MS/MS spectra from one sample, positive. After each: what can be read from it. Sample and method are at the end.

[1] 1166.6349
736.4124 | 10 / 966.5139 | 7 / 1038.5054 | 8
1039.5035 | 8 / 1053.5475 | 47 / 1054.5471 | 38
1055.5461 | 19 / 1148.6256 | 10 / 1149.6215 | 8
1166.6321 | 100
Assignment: Mass differences fit H2O to 1148.6256. No confident formula. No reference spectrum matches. RT = 152 s

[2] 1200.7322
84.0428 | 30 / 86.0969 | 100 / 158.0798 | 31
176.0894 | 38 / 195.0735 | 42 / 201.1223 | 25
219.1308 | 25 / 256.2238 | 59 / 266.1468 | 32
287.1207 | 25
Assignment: By mass alone: 86.0969 C5H12N+. Commonly read as 86.0969 (leucine or isoleucine immonium), though other structures fit. No confident formula. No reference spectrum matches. RT = 154 s

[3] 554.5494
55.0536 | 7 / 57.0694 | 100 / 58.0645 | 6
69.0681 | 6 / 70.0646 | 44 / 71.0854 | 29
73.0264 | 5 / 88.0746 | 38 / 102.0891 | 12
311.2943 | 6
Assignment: Best ion formula, uncertain: C35H72NO3+. RT = 165 s.
Annotated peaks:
- 311.2943 = C20H39O2+
- 71.0854 = C5H11+
- 69.0681 = C5H9+
- 57.0694 = C4H9+
- 55.0536 = C4H7+

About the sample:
Organism or sample type: Antarctic bacteria
Acquired on: Agilent QTOF
Medium: CGA
Treatment: lipopolysaccharide (LPS)
Title: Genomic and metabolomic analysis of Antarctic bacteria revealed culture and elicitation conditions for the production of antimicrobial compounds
